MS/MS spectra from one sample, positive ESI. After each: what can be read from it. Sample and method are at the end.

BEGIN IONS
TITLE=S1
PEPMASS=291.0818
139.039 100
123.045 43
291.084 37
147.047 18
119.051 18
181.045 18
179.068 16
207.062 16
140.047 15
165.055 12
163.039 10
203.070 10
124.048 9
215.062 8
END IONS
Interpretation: Small ions: 139.039 C7H7O3+. No confident formula. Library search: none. tR 83 s.

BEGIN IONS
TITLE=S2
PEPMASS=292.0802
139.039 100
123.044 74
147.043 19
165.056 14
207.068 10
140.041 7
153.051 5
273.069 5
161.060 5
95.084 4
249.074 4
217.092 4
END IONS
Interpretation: Small ions: 139.039 C7H7O3+, 123.044 C7H7O2+. Candidate ion formulas, none certain: C14H14NO6+ 0.38. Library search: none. tR 95 s.

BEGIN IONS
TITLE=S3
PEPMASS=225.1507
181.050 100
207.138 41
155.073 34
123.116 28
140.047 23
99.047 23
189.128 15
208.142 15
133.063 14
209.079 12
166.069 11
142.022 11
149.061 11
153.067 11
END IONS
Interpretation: No confident formula. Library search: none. tR 128 s.

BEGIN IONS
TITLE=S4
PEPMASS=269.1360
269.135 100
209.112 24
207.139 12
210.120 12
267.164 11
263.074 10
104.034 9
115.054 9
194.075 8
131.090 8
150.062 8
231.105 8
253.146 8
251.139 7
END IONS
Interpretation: Small ions: 115.054 C9H7+, 104.034 C3H6NO3+. No confident formula. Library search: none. tR 179 s.

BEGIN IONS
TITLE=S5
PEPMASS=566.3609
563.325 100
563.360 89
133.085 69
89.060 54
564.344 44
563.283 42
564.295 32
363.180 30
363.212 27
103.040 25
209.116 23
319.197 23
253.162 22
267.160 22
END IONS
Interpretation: Small ions: 103.040 C4H7O3+, 89.060 C4H9O2+. Commonly read as 89.060 (polyethylene glycol unit), though other structures fit. No confident formula. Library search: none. tR 232 s.

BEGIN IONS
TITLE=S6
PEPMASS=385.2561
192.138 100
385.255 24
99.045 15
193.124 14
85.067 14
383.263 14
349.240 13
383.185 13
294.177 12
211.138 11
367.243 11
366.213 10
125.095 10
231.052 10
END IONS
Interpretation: No confident formula. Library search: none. tR 243 s.

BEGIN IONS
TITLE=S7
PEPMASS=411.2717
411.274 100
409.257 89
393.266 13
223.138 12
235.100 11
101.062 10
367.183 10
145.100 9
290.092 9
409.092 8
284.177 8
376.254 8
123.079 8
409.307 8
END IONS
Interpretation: Small ions: 145.100 C11H13+. No confident formula. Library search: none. tR 283 s.

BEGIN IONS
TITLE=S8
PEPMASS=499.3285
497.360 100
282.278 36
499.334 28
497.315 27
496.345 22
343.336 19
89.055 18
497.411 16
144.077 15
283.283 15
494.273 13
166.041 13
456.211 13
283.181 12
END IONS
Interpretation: No confident formula. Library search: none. tR 346 s.

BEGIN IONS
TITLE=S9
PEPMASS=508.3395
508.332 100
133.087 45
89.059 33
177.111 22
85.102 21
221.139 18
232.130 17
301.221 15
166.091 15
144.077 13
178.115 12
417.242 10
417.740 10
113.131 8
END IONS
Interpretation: Small ions: 89.059 C4H9O2+. Commonly read as 89.059 (polyethylene glycol unit), though other structures fit. No confident formula. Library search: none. tR 376 s.

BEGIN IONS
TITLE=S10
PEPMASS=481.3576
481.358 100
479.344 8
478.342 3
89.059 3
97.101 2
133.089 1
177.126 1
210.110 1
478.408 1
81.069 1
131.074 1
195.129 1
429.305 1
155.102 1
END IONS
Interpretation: Small ions: 97.101 C7H13+, 89.059 C4H9O2+. Commonly read as 89.059 (polyethylene glycol unit), though other structures fit. No confident formula. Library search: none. tR 454 s.

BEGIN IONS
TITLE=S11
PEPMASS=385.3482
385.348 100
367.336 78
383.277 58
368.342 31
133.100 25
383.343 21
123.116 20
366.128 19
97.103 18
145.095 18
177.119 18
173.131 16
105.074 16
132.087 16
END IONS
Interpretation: Neutral losses: H2O to 367.336. No confident formula. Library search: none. tR 504 s.

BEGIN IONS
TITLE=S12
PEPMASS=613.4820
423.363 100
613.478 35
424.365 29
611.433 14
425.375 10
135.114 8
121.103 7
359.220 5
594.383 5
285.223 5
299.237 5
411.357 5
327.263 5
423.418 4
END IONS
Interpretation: Ion formula probably C38H62N4NaO+. This scan alone may not settle the call. tR 511 s.
Assigned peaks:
  m/z 613.478 precursor
  m/z 425.375 C28H50NaO+ (loss of C10H12N4)
  m/z 423.363 C30H47O+ (loss of C8H15N4Na)
  m/z 359.220 C21H28N4Na+
  m/z 299.237 C21H31O+

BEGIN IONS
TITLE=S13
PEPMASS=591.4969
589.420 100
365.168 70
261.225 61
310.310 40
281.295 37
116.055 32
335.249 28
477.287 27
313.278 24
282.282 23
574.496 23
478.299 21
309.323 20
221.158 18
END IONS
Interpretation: No confident formula. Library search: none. tR 518 s.

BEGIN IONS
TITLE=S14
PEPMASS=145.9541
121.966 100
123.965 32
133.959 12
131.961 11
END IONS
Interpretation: Reads as inorganic or metal-containing ion. tR 630 s.
